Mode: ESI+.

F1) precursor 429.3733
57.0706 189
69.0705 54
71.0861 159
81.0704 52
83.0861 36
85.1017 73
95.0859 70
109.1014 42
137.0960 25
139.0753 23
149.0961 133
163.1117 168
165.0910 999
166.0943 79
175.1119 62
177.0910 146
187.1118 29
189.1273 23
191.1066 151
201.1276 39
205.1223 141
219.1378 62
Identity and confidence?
Fragments with one fitting formula: 163.1117 C11H15O+, 149.0961 C10H13O+, 95.0859 C7H11+, 85.1017 C6H13+, 81.0704 C6H9+, 71.0861 C5H11+, 69.0705 C5H9+. Eluted at 9.1 min.

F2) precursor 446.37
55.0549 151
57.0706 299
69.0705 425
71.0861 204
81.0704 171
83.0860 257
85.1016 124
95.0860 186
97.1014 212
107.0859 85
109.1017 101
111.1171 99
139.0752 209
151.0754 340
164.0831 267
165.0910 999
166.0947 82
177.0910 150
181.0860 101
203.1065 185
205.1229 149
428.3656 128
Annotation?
Ion formula probably C29H49O3+. The selected precursor is its M+1 isotope peak. (p = 0.57). Eluted at 9.1 min.

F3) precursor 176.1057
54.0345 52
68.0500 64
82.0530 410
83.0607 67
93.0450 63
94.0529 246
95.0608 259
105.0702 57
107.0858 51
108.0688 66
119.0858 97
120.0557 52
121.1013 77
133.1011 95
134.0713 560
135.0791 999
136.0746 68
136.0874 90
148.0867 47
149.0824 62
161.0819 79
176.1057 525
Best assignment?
Fragments with one fitting formula: 149.0824 C7H9N4+, 136.0874 C7H10N3+, 134.0713 C7H8N3+, 120.0557 C6H6N3+, 119.0858 C9H11+, 107.0858 C8H11+, 105.0702 C8H9+, 68.0500 C4H6N+. Eluted at 9.2 min.

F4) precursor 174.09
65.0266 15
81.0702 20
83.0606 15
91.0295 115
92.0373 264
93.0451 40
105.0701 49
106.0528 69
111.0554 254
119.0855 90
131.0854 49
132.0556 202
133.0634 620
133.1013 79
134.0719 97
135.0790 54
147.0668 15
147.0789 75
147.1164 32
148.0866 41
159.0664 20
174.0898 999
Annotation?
Fragments with one fitting formula: 134.0719 C7H8N3+, 132.0556 C7H6N3+, 131.0854 C10H11+, 119.0855 C9H11+, 105.0701 C8H9+. Eluted at 9.2 min.

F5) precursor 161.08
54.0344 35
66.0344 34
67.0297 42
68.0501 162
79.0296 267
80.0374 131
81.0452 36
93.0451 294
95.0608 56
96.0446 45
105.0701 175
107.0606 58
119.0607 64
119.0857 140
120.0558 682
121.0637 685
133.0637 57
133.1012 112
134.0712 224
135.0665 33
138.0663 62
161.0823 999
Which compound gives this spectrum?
Fragments with one fitting formula: 107.0606 C6H7N2+, 96.0446 C5H6NO+, 95.0608 C5H7N2+, 93.0451 C5H5N2+, 81.0452 C4H5N2+, 79.0296 C4H3N2+, 68.0501 C4H6N+, 67.0297 C3H3N2+, 54.0344 C3H4N+. Eluted at 9.2 min.

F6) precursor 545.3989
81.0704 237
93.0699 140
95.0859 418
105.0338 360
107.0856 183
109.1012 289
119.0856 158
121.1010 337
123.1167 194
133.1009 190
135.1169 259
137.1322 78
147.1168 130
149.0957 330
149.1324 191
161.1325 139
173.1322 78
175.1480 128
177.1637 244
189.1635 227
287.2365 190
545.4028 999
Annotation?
Fragments with one fitting formula: 173.1322 C13H17+, 161.1325 C12H17+, 137.1322 C10H17+, 119.0856 C9H11+, 109.1012 C8H13+, 107.0856 C8H11+, 95.0859 C7H11+, 93.0699 C7H9+, 81.0704 C6H9+. Eluted at 9.2 min.

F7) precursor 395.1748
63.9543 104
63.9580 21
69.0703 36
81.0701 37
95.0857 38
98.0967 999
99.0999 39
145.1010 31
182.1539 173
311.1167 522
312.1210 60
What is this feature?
Fragments with one fitting formula: 98.0967 C6H12N+. Eluted at 9.2 min.

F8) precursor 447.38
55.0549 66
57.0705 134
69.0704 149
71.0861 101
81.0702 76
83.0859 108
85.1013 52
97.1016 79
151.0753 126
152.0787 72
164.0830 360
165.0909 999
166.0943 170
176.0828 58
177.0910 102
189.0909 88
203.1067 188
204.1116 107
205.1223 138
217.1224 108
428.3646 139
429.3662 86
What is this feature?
Fragments with one fitting formula: 97.1016 C7H13+, 85.1013 C6H13+, 83.0859 C6H11+, 81.0702 C6H9+, 71.0861 C5H11+, 69.0704 C5H9+. Eluted at 9.2 min.

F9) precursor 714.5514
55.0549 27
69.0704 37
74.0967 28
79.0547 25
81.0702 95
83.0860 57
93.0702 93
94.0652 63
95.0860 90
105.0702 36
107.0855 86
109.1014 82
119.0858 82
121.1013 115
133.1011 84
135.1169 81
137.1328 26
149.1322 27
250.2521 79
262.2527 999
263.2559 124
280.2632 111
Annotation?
Fragments with one fitting formula: 119.0858 C9H11+, 109.1014 C8H13+, 107.0855 C8H11+, 95.0860 C7H11+, 94.0652 C6H8N+, 93.0702 C7H9+, 83.0860 C6H11+, 81.0702 C6H9+. Eluted at 9.2 min.

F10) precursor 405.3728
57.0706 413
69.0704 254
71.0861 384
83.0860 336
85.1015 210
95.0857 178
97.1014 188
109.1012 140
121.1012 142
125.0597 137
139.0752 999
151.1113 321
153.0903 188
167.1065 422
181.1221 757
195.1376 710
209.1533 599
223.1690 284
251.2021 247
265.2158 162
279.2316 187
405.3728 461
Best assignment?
Fragments with one fitting formula: 125.0597 C7H9O2+, 109.1012 C8H13+, 97.1014 C7H13+, 95.0857 C7H11+, 85.1015 C6H13+, 83.0860 C6H11+, 71.0861 C5H11+, 69.0704 C5H9+. Eluted at 9.2 min.

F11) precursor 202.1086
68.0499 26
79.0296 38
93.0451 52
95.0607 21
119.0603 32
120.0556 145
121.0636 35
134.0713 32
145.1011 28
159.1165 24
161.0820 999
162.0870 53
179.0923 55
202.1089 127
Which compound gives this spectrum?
Fragments with one fitting formula: 161.0820 C8H9N4+, 120.0556 C6H6N3+, 93.0451 C5H5N2+. Eluted at 9.2 min.

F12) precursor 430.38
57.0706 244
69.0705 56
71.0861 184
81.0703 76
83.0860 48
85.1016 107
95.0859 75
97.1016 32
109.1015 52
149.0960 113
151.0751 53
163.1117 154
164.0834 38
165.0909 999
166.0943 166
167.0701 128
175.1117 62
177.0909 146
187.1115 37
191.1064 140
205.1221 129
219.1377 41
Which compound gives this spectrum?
Fragments with one fitting formula: 163.1117 C11H15O+, 149.0960 C10H13O+, 109.1015 C8H13+, 95.0859 C7H11+, 85.1016 C6H13+, 81.0703 C6H9+, 71.0861 C5H11+, 69.0705 C5H9+. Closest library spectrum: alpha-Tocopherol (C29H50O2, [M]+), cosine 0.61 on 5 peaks; too weak to name it. Eluted at 9.2 min.

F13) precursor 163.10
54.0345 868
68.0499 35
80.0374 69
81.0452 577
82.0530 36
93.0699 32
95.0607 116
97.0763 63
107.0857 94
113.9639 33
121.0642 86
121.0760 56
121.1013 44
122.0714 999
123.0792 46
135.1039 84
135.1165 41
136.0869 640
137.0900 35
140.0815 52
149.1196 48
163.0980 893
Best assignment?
Fragments with one fitting formula: 107.0857 C8H11+, 95.0607 C5H7N2+, 81.0452 C4H5N2+. Eluted at 9.2 min.

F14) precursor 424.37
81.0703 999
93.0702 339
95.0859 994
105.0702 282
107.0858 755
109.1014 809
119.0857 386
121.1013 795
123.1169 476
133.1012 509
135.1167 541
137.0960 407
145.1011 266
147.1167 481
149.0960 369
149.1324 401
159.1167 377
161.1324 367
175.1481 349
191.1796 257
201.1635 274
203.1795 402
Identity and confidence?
Fragments with one fitting formula: 161.1324 C12H17+, 149.0960 C10H13O+, 137.0960 C9H13O+, 119.0857 C9H11+, 109.1014 C8H13+, 107.0858 C8H11+, 105.0702 C8H9+, 95.0859 C7H11+, 93.0702 C7H9+, 81.0703 C6H9+. Eluted at 9.2 min.

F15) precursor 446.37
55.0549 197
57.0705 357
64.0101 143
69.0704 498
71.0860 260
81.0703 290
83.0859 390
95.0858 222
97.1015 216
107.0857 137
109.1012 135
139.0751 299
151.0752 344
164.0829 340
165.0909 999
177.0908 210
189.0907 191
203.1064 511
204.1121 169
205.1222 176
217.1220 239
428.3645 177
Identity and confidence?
Fragments with one fitting formula: 109.1012 C8H13+, 107.0857 C8H11+, 97.1015 C7H13+, 95.0858 C7H11+, 83.0859 C6H11+, 81.0703 C6H9+, 71.0860 C5H11+, 69.0704 C5H9+, 57.0705 C4H9+, 55.0549 C4H7+. Eluted at 9.2 min.

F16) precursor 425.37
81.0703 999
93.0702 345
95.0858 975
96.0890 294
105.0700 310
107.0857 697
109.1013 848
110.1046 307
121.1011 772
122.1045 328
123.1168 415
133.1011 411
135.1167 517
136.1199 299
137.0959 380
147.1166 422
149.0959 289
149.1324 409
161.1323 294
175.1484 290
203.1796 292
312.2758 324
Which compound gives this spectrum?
Fragments with one fitting formula: 161.1323 C12H17+, 149.0959 C10H13O+, 137.0959 C9H13O+, 109.1013 C8H13+, 107.0857 C8H11+, 105.0700 C8H9+, 95.0858 C7H11+, 93.0702 C7H9+, 81.0703 C6H9+. Eluted at 9.2 min.

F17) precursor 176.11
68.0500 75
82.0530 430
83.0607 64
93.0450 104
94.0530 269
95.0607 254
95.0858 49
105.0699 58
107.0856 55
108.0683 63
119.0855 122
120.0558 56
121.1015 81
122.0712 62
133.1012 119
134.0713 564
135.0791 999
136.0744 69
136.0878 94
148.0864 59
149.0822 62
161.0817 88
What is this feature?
Unknown. Eluted at 9.2 min.

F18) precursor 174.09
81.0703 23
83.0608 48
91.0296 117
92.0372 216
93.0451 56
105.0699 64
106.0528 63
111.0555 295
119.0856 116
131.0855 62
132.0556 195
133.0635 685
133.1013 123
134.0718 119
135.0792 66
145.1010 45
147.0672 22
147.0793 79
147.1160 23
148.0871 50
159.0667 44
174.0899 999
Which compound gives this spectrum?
Fragments with one fitting formula: 159.0667 C8H7N4+, 134.0718 C7H8N3+, 132.0556 C7H6N3+, 131.0855 C10H11+, 119.0856 C9H11+, 105.0699 C8H9+. Eluted at 9.2 min.

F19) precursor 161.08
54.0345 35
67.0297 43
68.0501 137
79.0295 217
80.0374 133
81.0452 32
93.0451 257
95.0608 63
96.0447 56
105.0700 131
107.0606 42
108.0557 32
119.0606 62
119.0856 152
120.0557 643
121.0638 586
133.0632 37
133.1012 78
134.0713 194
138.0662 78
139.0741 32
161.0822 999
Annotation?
Fragments with one fitting formula: 107.0606 C6H7N2+, 96.0447 C5H6NO+, 95.0608 C5H7N2+, 93.0451 C5H5N2+, 79.0295 C4H3N2+, 68.0501 C4H6N+, 67.0297 C3H3N2+, 54.0345 C3H4N+. Eluted at 9.2 min.

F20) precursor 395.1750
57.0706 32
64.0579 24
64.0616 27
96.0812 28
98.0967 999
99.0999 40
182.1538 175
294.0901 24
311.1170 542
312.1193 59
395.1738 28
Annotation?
Fragments with one fitting formula: 98.0967 C6H12N+. Eluted at 9.2 min.

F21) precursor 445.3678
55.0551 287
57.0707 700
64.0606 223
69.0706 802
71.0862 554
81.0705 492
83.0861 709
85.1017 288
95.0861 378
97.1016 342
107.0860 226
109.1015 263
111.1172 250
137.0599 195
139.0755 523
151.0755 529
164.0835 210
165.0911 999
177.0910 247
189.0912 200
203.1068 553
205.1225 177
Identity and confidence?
Fragments with one fitting formula: 111.1172 C8H15+, 109.1015 C8H13+, 107.0860 C8H11+, 97.1016 C7H13+, 95.0861 C7H11+, 85.1017 C6H13+, 83.0861 C6H11+, 81.0705 C6H9+, 71.0862 C5H11+. Eluted at 9.2 min.

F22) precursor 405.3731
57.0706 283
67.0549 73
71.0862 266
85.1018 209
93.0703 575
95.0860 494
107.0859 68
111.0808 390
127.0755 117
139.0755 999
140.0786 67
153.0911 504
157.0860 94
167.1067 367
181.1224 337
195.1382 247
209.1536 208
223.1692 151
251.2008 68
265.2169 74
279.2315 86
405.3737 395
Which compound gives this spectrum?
Fragments with one fitting formula: 157.0860 C8H13O3+, 127.0755 C7H11O2+, 111.0808 C7H11O+, 107.0859 C8H11+, 95.0860 C7H11+, 93.0703 C7H9+, 85.1018 C6H13+, 71.0862 C5H11+. Eluted at 9.2 min.

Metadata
Source: Euphorbiaceae
Instrument: Q-Exactive Plus
Preparation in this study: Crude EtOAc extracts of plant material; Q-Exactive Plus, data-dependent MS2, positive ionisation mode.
Method: Q-Exactive Plus, ddMS2, positive mode
Extract: ethyl acetate
Setting: New Caledonia
Material: plant crude extract
Dataset: New Caledonian Euphorbiaceae part1
